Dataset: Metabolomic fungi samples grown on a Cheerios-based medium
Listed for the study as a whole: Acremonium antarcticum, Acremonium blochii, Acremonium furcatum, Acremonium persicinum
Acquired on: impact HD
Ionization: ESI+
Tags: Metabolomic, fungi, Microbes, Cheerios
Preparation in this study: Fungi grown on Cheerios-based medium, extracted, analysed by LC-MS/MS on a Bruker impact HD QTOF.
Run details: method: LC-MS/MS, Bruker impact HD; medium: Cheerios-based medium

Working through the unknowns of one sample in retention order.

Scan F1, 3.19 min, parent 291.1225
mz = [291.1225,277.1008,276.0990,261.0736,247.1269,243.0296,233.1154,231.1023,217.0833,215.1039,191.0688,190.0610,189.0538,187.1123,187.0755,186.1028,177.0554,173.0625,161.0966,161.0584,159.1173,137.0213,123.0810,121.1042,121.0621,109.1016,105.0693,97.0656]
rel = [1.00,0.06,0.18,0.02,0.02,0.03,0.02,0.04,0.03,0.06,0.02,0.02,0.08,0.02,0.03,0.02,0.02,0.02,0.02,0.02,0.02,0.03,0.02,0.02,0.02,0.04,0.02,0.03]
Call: Likely formula C16H18O5 ([M+H]+, ion C16H19O5+). Estimated probability 0.70.
Annotated peaks: 97.0656 C6H9O+ (loss of C10H10O4); 105.0693 C8H9+ (loss of C8H10O5); 109.1016 C8H13+ (loss of C8H6O5); 123.0810 C8H11O+ (loss of C8H8O4); 159.1173 C12H15+ (loss of C4H4O5); 161.0584 C10H9O2+ (loss of C6H10O3); 161.0966 C11H13O+ (loss of C5H6O4); 177.0554 C10H9O3+ (loss of C6H10O2); 187.0755 C12H11O2+ (loss of C4H8O3); 187.1123 C13H15O+ (loss of C3H4O4); 189.0538 C11H9O3+ (loss of C5H10O2); 190.0610 C11H10O3+•; 191.0688 C11H11O3+ (loss of C5H8O2); 231.1023 C14H15O3+ (loss of C2H4O2); 233.1154 C14H17O3+ (loss of C2H2O2); 261.0736 C14H13O5+ (loss of C2H6); 276.0990 C15H16O5+•; 291.1225 precursor

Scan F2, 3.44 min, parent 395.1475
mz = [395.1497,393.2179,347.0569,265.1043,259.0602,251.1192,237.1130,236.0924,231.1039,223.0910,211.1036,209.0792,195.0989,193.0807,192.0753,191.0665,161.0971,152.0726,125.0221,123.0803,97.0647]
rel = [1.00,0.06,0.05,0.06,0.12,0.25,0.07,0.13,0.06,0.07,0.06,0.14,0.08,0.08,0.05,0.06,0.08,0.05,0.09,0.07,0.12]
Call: Best ion formula, uncertain: C22H20N4NaO2+. This ion alone may not settle the call. Estimated probability 0.81.
Annotated peaks: 97.0647 C6H9O+; 123.0803 C8H11O+; 125.0221 C4H3N3O2+•; 191.0665 C7H10N3NaO2+•; 195.0989 C9H13N3O2+•; 231.1039 C17H13N+•; 265.1043 C13H14N4NaO+ (loss of C9H6O); 395.1497 precursor

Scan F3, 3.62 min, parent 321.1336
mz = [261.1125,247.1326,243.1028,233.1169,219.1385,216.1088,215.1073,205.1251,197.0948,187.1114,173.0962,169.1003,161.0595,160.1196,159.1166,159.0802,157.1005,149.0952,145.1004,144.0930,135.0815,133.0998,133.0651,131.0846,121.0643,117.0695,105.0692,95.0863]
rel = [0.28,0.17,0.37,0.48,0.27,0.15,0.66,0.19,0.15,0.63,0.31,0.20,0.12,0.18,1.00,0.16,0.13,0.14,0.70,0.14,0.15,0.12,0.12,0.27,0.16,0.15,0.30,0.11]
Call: Likely formula C17H20O6 ([M+H]+, ion C17H21O6+). Estimated probability 0.85.
Annotated peaks: 95.0863 C7H11+; 105.0692 C8H9+; 117.0695 C9H9+; 121.0643 C8H9O+; 131.0846 C10H11+ (loss of C7H10O6); 133.0651 C9H9O+ (loss of C8H12O5); 144.0930 C11H12+•; 145.1004 C11H13+ (loss of C6H8O6); 149.0952 C10H13O+ (loss of C7H8O5); 157.1005 C12H13+ (loss of C5H8O6); 159.0802 C11H11O+ (loss of C6H10O5); 159.1166 C12H15+ (loss of C5H6O6); 161.0595 C10H9O2+ (loss of C7H12O4); 169.1003 C13H13+ (loss of C4H8O6); 173.0962 C12H13O+ (loss of C5H8O5); 187.1114 C13H15O+ (loss of C4H6O5); 197.0948 C14H13O+ (loss of C3H8O5); 215.1073 C14H15O2+ (loss of C3H6O4); 219.1385 C14H19O2+ (loss of C3H2O4); 233.1169 C14H17O3+ (loss of C3H4O3); 243.1028 C15H15O3+ (loss of C2H6O3); 247.1326 C15H19O3+ (loss of C2H2O3); 261.1125 C15H17O4+ (loss of C2H4O2)

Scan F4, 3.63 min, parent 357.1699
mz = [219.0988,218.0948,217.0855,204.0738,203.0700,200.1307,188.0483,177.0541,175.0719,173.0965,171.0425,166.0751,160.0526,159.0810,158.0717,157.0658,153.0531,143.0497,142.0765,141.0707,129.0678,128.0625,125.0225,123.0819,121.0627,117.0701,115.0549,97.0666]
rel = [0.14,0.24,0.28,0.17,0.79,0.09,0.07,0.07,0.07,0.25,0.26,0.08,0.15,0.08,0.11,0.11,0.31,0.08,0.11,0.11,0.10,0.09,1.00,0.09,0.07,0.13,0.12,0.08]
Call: Best ion formula, uncertain: C21H25O5+. Estimated probability 0.88.
Annotated peaks: 115.0549 C9H7+; 117.0701 C9H9+; 125.0225 C6H5O3+; 142.0765 C11H10+•; 143.0497 C10H7O+; 158.0717 C11H10O+•; 159.0810 C11H11O+ (loss of C10H14O4); 160.0526 C10H8O2+•; 173.0965 C12H13O+ (loss of C9H12O4); 177.0541 C10H9O3+ (loss of C11H16O2); 203.0700 C12H11O3+ (loss of C9H14O2); 217.0855 C13H13O3+ (loss of C8H12O2); 218.0948 C13H14O3+•

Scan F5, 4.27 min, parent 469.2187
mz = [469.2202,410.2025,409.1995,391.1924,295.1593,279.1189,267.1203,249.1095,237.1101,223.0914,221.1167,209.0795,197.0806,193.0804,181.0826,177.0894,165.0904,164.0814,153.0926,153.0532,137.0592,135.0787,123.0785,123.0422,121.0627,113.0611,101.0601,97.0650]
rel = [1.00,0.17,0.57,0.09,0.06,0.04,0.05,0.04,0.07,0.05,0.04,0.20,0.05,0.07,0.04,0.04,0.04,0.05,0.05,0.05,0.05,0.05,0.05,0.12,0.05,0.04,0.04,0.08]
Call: Best ion formula, uncertain: C25H34NaO7+. Estimated probability 0.66.
Annotated peaks: 97.0650 C6H9O+; 101.0601 C5H9O2+; 121.0627 C6H10NaO+; 123.0785 C6H12NaO+; 135.0787 C7H12NaO+; 165.0904 C10H13O2+; 177.0894 C9H14NaO2+; 197.0806 C10H13O4+; 221.1167 C13H17O3+; 249.1095 C12H18NaO4+; 279.1189 C13H20NaO5+ (loss of C12H14O2); 469.2202 precursor

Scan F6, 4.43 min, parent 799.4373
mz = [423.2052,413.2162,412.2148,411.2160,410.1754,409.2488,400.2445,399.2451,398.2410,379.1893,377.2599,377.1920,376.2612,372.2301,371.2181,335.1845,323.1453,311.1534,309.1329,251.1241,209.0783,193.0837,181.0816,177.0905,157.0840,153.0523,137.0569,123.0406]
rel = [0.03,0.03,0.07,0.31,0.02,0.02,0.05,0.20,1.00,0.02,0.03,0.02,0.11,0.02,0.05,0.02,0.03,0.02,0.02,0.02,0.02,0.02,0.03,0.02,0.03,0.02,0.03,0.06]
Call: Best ion formula, uncertain: C46H64NaO10+. This ion alone may not settle the call. Estimated probability 0.74.
Annotated peaks: 371.2181 C21H32NaO4+; 376.2612 C23H36O4+•; 398.2410 C23H35NaO4+•

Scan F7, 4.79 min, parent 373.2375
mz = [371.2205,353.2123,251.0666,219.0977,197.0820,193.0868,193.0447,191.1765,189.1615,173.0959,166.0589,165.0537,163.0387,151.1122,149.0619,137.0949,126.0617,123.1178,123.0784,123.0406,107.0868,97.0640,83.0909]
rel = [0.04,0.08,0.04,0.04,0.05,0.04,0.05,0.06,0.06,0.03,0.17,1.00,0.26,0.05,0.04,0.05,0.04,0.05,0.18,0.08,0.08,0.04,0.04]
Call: Best ion formula, uncertain: C23H33O4+. This ion alone may not settle the call. Estimated probability 0.66.
Annotated peaks: 137.0949 C9H13O+; 151.1122 C10H15O+; 163.0387 C9H7O3+; 165.0537 C9H9O3+

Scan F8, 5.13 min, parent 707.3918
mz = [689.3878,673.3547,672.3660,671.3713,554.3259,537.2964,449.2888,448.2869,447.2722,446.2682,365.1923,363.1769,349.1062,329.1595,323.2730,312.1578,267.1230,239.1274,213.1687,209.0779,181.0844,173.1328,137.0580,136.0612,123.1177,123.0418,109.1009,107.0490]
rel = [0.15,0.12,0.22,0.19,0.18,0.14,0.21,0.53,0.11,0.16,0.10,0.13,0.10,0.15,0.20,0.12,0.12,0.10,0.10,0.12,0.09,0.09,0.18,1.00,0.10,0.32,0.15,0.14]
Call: Mass differences fit 2 H2O to 671.3713. Low-mass fragments fit 173.1328 C13H17+, 109.1009 C8H13+.

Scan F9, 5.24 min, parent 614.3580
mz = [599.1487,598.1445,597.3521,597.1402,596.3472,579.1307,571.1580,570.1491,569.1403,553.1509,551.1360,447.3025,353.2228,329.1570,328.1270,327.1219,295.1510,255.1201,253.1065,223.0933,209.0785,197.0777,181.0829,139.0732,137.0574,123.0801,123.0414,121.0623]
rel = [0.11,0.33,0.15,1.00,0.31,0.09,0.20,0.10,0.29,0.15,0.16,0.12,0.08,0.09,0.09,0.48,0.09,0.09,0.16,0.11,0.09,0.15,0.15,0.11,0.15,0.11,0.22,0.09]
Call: Mass differences fit H2O to 596.3472.
